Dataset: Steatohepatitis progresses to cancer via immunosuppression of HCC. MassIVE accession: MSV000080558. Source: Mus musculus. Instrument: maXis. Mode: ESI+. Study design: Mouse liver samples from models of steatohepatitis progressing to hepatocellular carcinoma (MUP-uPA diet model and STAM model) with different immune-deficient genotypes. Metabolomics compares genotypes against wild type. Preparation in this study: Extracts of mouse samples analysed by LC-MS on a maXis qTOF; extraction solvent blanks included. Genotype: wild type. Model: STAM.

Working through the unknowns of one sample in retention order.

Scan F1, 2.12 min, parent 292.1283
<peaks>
84.0824 = 246
85.0361 = 73
86.0990 = 167
118.0664 = 77 [C8H8N+]
120.0810 = 290 [C8H10N+]
129.1020 = 204 [C6H13N2O+]
136.0756 = 1000 [C8H10NO+]
141.1025 = 108 [C7H13N2O+]
146.0605 = 137 [C9H8NO+]
147.1120 = 80
156.0763 = 78
159.0909 = 93
166.0909 = 129
188.0718 = 431 [C11H10NO2+]
199.1183 = 81
205.0943 = 297
223.1119 = 100
246.1232 = 136
275.1082 = 75
277.1595 = 80
281.0638 = 75
292.1307 = 636 [C14H18N3O4+ (precursor)]
</peaks>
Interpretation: Tentative composition C14H18N3O4+. This scan alone may not settle the call.

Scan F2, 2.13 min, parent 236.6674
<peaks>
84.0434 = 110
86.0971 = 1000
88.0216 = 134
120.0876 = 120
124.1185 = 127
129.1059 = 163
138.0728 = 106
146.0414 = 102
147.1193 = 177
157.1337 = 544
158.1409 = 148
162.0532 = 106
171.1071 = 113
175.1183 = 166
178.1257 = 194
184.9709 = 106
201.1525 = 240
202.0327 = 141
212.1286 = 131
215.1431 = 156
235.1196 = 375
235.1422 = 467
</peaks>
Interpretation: Unassigned.

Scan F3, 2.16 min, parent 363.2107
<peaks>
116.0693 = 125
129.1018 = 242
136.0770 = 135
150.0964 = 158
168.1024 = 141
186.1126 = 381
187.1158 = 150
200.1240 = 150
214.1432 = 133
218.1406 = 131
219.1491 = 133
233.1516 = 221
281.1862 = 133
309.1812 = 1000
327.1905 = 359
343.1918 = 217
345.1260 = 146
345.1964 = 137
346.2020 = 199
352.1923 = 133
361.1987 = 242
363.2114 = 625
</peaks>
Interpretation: Precursor loses 2 H2O to 327.1905, 3 H2O to 309.1812.

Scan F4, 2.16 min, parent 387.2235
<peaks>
86.0984 = 185
102.0559 = 70 [C4H8NO2+]
110.0721 = 99 [C5H8N3+]
129.1012 = 84
136.0788 = 71
143.1171 = 206
156.0759 = 70
173.0946 = 74
175.1217 = 83
187.1071 = 293
217.1181 = 1000 [C9H17N2O4+]
218.1166 = 93
229.1515 = 122
230.1360 = 101
231.1204 = 67
272.1779 = 70 [C16H22N3O+]
305.1470 = 87 [C11H21N4O6+ loss of C6H10]
322.1519 = 74
338.6769 = 70
355.1879 = 78
385.2083 = 83
387.2259 = 158 [C17H31N4O6+ (precursor)]
</peaks>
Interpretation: Tentative composition C17H31N4O6+. This scan alone may not settle the call.

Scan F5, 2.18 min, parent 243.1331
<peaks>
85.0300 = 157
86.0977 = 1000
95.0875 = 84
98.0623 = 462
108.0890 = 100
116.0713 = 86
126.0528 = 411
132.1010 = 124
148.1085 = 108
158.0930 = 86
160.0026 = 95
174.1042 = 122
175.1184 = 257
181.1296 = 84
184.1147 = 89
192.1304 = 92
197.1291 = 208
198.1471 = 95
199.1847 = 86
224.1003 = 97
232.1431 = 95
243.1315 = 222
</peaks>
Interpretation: Tentative composition C11H19N2O4+.

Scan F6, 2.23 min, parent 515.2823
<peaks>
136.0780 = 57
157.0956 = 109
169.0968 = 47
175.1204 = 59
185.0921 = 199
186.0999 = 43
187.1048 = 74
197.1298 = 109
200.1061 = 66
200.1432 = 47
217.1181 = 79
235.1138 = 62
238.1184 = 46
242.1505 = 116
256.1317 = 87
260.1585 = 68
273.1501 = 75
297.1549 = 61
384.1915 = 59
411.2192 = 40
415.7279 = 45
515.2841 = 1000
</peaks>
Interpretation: Unassigned.

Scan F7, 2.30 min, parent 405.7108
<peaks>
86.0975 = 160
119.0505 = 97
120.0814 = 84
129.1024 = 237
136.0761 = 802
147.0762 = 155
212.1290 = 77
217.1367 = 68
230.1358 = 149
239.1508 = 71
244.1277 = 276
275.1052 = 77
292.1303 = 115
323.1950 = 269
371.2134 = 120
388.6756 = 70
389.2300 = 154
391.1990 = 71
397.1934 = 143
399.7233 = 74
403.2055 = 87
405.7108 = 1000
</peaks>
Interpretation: Small ions: 136.0761 C8H10NO+, 120.0814 C8H10N+, 86.0975 C5H12N+. Often a marker: 136.0761 (tyrosine immonium), 86.0975 (leucine or isoleucine immonium); isomers are possible.

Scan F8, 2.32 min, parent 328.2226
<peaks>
83.0523 = 38
86.0965 = 116 [C5H12N+]
104.0542 = 45
114.0916 = 102 [C6H12NO+]
116.0710 = 491 [C5H10NO2+]
120.0815 = 155 [C8H10N+]
168.1369 = 65
183.1477 = 56
185.1657 = 276 [C10H21N2O+]
186.1712 = 58
196.1335 = 161 [C11H18NO2+]
201.1259 = 36
211.1440 = 83 [C11H19N2O2+]
213.1590 = 475
214.1597 = 37
215.1387 = 91
229.1570 = 57
244.1727 = 39
321.6885 = 41
326.1660 = 36
326.2097 = 90
328.2239 = 1000 [C16H30N3O4+ (precursor)]
</peaks>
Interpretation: [M+H]+ of C16H29N3O4; a weak lead is Ile-Val-Pro, CCC(C)C(N)C(=O)NC(C(=O)N1CCCC1C(=O)O)C(C)C or something close to it.
Structure candidates for C16H29N3O4 [M+H]+, most likely first: Leu-Val-Pro, CC(C)CC(N)C(=O)NC(C(=O)N1CCCC1C(=O)O)C(C)C: 0.06; Ile-Val-Pro, CCC(C)C(N)C(=O)NC(C(=O)N1CCCC1C(=O)O)C(C)C: 0.06; none of these: 0.88

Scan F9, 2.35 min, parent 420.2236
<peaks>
86.0986 = 111
100.0762 = 35 [C5H10NO+]
110.0708 = 30 [C5H8N3+]
116.0719 = 130 [C5H10NO2+]
136.0778 = 81
142.0976 = 65 [C6H12N3O+]
201.1253 = 35
215.1392 = 70 [C10H19N2O3+]
217.1341 = 46 [C13H17N2O+]
218.1164 = 96
225.1275 = 29 [C16H17O+]
227.1081 = 28 [C15H15O2+]
233.1579 = 26
242.1516 = 62 [C11H20N3O3+]
248.1630 = 32
260.1415 = 63
288.1333 = 52
305.1559 = 45
361.1548 = 26
418.1756 = 34
418.2310 = 29
420.2239 = 1000 [C20H30N5O5+ (precursor)]
</peaks>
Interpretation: Likely formula C20H29N5O5 ([M+H]+, ion C20H30N5O5+). This scan alone may not settle the call.
Structure candidates for C20H29N5O5 [M+H]+, most likely first: NC(N)=NCCCCC(=O)NC(Cc1ccc(O)cc1)C(=O)N1CCCC1C(=O)O (in silico): 0.16; none of these: 0.84

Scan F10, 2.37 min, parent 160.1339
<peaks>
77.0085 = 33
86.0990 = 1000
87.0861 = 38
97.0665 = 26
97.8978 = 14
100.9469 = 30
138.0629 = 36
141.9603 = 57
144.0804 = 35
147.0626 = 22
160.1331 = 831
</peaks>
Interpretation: Tentative composition C8H18NO2+. This scan alone may not settle the call. Some main peaks are unassigned, so the spectrum may be mixed.

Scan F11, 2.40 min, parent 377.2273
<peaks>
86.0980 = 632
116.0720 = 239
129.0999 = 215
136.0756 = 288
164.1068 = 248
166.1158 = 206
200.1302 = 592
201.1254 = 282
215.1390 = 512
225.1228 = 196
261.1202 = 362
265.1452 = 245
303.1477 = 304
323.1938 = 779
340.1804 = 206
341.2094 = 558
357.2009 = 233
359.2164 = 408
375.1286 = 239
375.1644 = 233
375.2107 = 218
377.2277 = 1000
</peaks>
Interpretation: Tentative composition C17H33N2O7+. This scan alone may not settle the call.

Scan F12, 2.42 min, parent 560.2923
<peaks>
86.0983 = 55
195.1157 = 42
199.1032 = 57
203.1019 = 268
215.1391 = 52 [C10H19N2O3+]
217.1182 = 1000
218.1211 = 132
228.1340 = 67
229.1508 = 39
230.1180 = 54 [C14H16NO2+]
231.0979 = 249 [C9H15N2O5+]
232.1038 = 40
279.0976 = 39
325.2014 = 50 [C18H29O5+]
331.2068 = 47
344.1842 = 116
524.2739 = 52 [C24H38N5O8+ loss of 2 H2O]
541.2814 = 39
557.2880 = 68
558.2571 = 56
558.3083 = 101
560.2929 = 468 [C24H42N5O10+ (precursor)]
</peaks>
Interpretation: Tentative composition C24H42N5O10+.

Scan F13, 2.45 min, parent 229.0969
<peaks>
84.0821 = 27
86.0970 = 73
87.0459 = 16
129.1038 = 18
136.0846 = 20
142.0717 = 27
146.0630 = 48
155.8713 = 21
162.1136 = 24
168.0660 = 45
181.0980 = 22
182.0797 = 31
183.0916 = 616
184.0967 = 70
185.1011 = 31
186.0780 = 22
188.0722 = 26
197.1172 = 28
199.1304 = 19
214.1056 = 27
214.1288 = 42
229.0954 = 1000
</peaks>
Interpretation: Candidate ion formulas, none certain: C13H13N2O2+ (score 0.73, explains 33%). If C13H13N2O2+: fragments: 188.0722 C11H10NO2+, 183.0916 C12H11N2+. Precursor loses CH2O2 to 183.0916.

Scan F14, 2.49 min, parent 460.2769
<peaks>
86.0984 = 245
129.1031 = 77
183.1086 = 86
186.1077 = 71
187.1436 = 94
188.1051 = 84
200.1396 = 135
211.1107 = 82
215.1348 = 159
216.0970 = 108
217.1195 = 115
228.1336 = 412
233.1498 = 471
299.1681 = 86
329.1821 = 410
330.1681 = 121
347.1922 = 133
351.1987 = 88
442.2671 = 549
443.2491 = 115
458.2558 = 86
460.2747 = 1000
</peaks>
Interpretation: Precursor loses H2O to 442.2671. Small ions: 129.1031 C6H13N2O+.

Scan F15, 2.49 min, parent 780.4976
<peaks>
169.1333 = 76
185.1649 = 77 [C10H21N2O+]
197.1303 = 98
198.1248 = 54 [C9H16N3O2+]
213.1608 = 67 [C11H21N2O2+]
226.1178 = 121
239.1513 = 40 [C11H19N4O2+]
258.1449 = 73 [C11H20N3O4+]
275.1706 = 52
310.2133 = 114 [C16H28N3O3+]
311.2213 = 29
338.1988 = 27
355.1989 = 28
372.1570 = 25
372.2249 = 603
373.2248 = 91
374.2344 = 24
381.2880 = 45 [C20H37N4O3+]
568.3474 = 190 [C26H46N7O7+]
569.3508 = 77
681.4261 = 30
780.4996 = 1000 [C37H66N9O9+ (precursor)]
</peaks>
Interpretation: Likely formula C37H65N9O9 ([M+H]+, ion C37H66N9O9+). Class: Carboxylic acids and derivatives.
Structure candidates for C37H65N9O9 [M+H]+, most likely first: CC(C)CC(NC(=O)C(N)C(C)C)C(=O)N1CCCC1C(=O)NC(C(=O)N1CCCC1C(=O)NC(CCC(N)=O)C(=O)NC(CCCCN)C(=O)O)C(C)C: 0.21; none of these: 0.79

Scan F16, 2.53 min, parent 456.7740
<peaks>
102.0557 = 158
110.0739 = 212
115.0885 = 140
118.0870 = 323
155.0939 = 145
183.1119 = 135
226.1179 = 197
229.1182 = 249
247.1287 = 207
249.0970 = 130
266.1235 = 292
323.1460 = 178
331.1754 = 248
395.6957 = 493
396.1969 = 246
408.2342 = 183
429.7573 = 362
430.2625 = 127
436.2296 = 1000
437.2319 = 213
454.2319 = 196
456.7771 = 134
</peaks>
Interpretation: Small ions: 118.0870 C5H12NO2+, 102.0557 C4H8NO2+.

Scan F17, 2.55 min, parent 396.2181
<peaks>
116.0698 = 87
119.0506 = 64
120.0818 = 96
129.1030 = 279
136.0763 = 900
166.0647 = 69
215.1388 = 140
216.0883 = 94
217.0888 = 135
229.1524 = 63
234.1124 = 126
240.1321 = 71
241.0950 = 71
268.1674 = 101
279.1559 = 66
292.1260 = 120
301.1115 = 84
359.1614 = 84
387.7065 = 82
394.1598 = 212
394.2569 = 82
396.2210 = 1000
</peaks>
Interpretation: Small ions: 136.0763 C8H10NO+, 129.1030 C6H13N2O+, 120.0818 C8H10N+. Often a marker: 136.0763 (tyrosine immonium); isomers are possible.

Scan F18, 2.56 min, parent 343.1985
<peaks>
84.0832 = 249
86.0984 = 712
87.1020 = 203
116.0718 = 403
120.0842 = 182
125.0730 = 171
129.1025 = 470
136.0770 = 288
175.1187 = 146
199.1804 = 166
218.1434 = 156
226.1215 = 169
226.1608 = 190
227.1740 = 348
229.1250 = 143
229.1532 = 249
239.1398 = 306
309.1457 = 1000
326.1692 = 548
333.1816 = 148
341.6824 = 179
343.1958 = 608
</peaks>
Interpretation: Small ions: 129.1025 C6H13N2O+, 116.0718 C5H10NO2+.

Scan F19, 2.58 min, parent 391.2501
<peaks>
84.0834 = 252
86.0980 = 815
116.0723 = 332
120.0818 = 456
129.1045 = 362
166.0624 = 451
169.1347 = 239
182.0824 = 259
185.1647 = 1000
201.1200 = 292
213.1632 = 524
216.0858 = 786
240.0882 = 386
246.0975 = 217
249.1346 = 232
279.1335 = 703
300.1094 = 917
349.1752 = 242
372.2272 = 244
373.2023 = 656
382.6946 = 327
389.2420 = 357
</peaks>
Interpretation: Small ions: 169.1347 C9H17N2O+, 120.0818 C8H10N+. Often a marker: 120.0818 (phenylalanine immonium); isomers are possible.

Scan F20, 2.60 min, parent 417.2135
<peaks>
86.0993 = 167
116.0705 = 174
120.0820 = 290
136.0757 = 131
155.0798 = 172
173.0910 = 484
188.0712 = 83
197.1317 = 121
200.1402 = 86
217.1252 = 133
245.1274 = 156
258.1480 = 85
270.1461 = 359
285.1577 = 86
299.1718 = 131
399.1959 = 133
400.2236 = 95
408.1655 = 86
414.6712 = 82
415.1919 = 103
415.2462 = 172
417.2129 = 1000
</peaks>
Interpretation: Likely formula C21H28N4O5 ([M+H]+, ion C21H29N4O5+).

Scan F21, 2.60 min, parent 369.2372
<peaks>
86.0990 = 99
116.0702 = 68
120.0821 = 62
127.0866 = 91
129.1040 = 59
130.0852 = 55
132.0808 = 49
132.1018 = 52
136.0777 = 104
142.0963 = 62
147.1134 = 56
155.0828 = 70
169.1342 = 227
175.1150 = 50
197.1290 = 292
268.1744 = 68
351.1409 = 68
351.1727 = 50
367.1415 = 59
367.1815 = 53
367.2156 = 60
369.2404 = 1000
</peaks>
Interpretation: Small ions: 169.1342 C9H17N2O+, 147.1134 C6H15N2O2+, 132.0808 C9H10N+.

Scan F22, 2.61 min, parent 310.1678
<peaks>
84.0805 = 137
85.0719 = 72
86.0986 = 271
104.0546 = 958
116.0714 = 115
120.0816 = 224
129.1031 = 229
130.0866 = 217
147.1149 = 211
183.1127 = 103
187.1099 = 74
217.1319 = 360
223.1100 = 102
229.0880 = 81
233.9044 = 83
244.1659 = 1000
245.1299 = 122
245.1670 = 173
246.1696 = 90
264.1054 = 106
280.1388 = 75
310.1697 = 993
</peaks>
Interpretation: Small ions: 130.0866 C6H12NO2+, 129.1031 C6H13N2O+, 120.0816 C8H10N+, 116.0714 C5H10NO2+, 84.0805 C5H10N+. Often a marker: 120.0816 (phenylalanine immonium); isomers are possible.
